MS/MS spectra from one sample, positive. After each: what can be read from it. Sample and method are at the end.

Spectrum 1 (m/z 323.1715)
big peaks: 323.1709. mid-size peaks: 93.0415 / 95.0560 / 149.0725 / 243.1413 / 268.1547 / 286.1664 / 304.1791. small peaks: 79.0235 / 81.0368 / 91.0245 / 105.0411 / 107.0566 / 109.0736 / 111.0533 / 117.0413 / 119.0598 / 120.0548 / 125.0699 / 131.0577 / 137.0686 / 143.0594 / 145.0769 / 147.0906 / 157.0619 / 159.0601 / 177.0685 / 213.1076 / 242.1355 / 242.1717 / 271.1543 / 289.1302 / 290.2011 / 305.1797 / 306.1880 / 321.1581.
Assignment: Small ions: 120.0548 C6H6N3+, 119.0598 C7H7N2+. Formula: undetermined. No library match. RT 3.9 min.

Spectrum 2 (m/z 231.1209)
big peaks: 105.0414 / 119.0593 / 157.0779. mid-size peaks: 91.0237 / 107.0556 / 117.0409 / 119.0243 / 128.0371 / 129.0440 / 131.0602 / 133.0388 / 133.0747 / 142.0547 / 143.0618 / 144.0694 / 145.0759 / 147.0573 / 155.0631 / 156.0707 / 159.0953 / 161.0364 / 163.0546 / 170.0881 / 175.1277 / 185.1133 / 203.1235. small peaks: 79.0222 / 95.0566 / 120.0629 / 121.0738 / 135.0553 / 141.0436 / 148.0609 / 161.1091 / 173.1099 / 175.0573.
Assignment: Formula: undetermined. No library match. RT 6.6 min.

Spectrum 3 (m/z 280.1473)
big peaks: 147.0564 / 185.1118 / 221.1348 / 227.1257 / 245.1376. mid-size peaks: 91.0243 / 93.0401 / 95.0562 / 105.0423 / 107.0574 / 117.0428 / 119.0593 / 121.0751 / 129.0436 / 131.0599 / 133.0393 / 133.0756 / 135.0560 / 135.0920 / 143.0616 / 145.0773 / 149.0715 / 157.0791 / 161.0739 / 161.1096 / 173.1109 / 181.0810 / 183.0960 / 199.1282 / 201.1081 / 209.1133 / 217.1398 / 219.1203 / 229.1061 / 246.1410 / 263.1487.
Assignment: Small ions: 135.0920 C8H11N2+, 133.0756 C8H9N2+, 131.0599 C8H7N2+, 121.0751 C7H9N2+. Formula: undetermined. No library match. RT 3.7 min.

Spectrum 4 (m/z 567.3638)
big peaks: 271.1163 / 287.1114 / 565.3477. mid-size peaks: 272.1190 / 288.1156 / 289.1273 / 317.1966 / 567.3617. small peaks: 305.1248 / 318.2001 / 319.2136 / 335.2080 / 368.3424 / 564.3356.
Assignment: Formula candidates: C28H52N2NaO8+ 0.09. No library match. RT 6.0 min.

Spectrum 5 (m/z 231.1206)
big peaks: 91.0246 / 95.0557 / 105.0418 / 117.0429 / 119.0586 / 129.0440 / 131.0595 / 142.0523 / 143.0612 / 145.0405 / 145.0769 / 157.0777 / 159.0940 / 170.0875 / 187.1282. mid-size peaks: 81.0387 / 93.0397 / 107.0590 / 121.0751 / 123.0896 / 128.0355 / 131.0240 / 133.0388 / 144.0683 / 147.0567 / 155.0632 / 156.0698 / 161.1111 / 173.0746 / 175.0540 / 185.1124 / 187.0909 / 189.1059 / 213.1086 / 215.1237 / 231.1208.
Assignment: Neutral losses: H2O to 213.1086. Formula: undetermined. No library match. RT 4.0 min.

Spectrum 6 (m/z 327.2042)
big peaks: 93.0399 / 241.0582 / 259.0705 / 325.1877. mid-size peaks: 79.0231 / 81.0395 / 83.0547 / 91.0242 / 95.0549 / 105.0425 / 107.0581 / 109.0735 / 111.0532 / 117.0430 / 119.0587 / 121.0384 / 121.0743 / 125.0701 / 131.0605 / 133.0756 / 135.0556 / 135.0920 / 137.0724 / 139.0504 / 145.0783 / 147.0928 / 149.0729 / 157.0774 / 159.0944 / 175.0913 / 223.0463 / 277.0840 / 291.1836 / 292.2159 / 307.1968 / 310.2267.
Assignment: Neutral losses: HF to 307.1968, 2 H2O to 291.1836. Small ions: 139.0504 C6H7N2O2+, 135.0920 C8H11N2+, 133.0756 C8H9N2+, 131.0605 C8H7N2+. Formula: undetermined. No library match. RT 3.4 min.

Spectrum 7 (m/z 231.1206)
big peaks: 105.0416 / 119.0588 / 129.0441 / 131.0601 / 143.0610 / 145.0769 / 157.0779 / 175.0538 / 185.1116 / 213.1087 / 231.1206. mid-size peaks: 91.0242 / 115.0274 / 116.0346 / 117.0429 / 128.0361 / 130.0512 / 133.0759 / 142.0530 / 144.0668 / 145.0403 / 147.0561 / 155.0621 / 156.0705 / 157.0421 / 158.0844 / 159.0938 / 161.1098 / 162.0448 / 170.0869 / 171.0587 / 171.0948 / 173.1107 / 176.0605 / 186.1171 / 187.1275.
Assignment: Neutral losses: H2O to 213.1087. Small ions: 133.0759 C8H9N2+. Formula: undetermined. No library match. RT 4.8 min.

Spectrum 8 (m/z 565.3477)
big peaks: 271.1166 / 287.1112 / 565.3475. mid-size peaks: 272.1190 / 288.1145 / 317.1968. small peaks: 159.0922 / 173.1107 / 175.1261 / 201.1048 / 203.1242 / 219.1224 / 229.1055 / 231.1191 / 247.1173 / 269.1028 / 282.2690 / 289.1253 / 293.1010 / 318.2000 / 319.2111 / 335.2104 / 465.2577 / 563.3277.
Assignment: Formula candidates: C28H50N2NaO8+ 0.14. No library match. RT 6.2 min.

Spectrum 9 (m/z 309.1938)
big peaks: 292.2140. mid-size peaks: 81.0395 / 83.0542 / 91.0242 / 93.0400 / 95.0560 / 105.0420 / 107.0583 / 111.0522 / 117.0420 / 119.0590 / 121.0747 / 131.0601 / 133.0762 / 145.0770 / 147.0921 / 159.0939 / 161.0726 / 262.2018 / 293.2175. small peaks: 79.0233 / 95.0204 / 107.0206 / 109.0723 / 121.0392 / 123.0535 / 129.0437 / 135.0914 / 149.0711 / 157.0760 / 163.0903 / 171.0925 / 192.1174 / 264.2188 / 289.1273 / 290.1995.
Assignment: Small ions: 157.0760 C10H9N2+, 147.0921 C9H11N2+, 135.0914 C8H11N2+, 133.0762 C8H9N2+, 131.0601 C8H7N2+. Formula: undetermined. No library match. RT 3.5 min.

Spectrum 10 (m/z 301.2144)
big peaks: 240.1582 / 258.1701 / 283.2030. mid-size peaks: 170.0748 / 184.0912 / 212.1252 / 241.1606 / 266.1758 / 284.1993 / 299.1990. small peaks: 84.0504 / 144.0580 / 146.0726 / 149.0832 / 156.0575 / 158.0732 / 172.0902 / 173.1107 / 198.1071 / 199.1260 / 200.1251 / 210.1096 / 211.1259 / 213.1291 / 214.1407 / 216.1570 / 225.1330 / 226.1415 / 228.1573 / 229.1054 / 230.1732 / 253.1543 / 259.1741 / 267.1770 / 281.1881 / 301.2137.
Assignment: Neutral losses: H2O to 283.2030, H2O + NH3 to 266.1758. Formula candidates: C15H29N2O4+ 0.57. The first would be C15H28N2O4 as [M+H]+. Under C15H29N2O4+: assigned ions: 283.2030 C15H27N2O3+, 266.1758 C15H24NO3+, 258.1701 C13H24NO4+, 240.1582 C13H22NO3+. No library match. RT 3.5 min.

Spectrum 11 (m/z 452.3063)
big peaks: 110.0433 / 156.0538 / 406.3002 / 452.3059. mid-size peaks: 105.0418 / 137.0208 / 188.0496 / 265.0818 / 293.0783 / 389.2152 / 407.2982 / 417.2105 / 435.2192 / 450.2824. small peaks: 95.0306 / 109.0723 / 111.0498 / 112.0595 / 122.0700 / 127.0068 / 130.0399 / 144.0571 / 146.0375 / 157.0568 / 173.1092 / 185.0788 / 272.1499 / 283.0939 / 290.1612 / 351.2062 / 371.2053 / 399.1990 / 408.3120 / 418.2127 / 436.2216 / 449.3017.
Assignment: Neutral losses: CH2O2 to 406.3002. Small ions: 130.0399 C7H4N3+. Formula: undetermined. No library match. RT 3.8 min.

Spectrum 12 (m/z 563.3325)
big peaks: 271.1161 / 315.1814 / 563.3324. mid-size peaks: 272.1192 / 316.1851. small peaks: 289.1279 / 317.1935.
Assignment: Formula candidates: C26H53NaO9P+ 0.28. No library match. RT 5.8 min.

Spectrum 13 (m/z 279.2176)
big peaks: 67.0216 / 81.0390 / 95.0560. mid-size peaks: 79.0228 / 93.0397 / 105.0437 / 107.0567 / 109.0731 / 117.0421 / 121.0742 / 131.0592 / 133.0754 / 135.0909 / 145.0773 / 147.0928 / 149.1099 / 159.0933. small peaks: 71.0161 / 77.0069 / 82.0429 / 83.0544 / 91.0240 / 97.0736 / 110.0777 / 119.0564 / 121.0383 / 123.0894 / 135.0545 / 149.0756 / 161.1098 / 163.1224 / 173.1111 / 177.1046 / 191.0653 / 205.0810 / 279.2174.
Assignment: Small ions: 135.0909 C8H11N2+, 133.0754 C8H9N2+. Formula: undetermined. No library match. RT 6.4 min.

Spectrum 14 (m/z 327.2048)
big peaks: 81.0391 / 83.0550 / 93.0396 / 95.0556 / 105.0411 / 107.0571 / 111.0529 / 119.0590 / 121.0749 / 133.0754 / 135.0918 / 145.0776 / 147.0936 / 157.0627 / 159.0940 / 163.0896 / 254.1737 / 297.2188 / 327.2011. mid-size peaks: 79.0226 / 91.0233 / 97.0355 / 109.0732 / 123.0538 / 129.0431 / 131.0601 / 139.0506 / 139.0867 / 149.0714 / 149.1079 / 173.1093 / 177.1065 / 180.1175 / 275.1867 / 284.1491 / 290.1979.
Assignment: Small ions: 139.0867 C7H11N2O+, 135.0918 C8H11N2+, 133.0754 C8H9N2+, 131.0601 C8H7N2+. Formula: undetermined. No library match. RT 3.9 min.

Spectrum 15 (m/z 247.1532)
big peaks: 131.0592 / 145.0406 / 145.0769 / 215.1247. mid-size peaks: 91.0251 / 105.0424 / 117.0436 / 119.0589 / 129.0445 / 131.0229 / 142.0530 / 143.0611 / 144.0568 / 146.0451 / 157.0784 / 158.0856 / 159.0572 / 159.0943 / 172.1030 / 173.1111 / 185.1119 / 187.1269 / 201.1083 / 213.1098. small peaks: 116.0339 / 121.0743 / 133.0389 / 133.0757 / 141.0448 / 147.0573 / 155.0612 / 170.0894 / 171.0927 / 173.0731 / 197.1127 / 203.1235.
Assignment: Small ions: 133.0757 C8H9N2+, 129.0445 C8H5N2+. Formula: undetermined. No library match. RT 4.5 min.

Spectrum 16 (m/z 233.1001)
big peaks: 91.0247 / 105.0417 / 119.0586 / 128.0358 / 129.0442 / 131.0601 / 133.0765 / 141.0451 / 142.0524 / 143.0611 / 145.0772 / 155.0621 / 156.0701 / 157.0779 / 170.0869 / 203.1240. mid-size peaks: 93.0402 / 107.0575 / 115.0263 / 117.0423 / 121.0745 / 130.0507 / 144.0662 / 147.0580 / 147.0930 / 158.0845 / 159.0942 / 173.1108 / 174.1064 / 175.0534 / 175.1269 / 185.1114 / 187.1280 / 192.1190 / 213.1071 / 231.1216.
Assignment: Small ions: 133.0765 C8H9N2+. Formula: undetermined. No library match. RT 3.8 min.

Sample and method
Organism or sample type: Bondarzewia occidentalis
MS platform: impact HD
Setting: wild collected, mushroom festival, rural
Extract: methanol
Material: mushroom fruiting body tissue
Study: Mount Pisgah Mushrooms 2019 Samples
